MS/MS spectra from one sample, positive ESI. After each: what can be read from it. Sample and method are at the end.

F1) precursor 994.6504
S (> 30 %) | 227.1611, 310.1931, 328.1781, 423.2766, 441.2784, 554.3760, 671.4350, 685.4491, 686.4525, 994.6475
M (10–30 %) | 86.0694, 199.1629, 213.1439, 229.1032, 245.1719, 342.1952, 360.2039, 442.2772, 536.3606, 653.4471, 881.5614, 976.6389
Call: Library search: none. Formula: undetermined. Precursor loses H2O to 976.6389. Elutes at 354 s.

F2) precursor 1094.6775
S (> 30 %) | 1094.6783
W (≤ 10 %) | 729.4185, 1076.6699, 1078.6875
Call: Tentative composition C58H92N7O13+. This scan alone may not settle the call. Elutes at 391 s.

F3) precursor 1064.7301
S (> 30 %) | 441.2661, 685.4495, 686.4556, 1060.6803, 1064.7280
M (10–30 %) | 86.0695, 199.1641, 201.1077, 227.1596, 229.1032, 328.1794, 342.1942, 380.2726, 398.2802, 493.3587, 511.3729, 554.3552, 606.4412, 624.4608, 667.4394, 723.5268, 1061.6882
Call: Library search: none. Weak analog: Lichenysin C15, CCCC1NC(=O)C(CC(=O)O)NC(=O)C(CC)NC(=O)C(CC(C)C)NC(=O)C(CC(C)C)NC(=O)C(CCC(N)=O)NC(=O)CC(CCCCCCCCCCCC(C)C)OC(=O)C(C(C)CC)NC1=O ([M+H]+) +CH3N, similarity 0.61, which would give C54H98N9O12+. Formula: undetermined. Elutes at 397 s.

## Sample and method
Species named by the depositors: Skin microbe isolates
Acquired on: impact HD
Preparation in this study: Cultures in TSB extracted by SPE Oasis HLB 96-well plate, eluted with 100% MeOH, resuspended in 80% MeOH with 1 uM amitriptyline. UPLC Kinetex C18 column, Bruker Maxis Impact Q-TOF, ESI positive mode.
Sample metadata: setting: human skin isolate; medium: TSB; material: culture extract of skin isolate; extract: SPE HLB, 100% MeOH elution
Study: Human Skin Microbiome Isolates
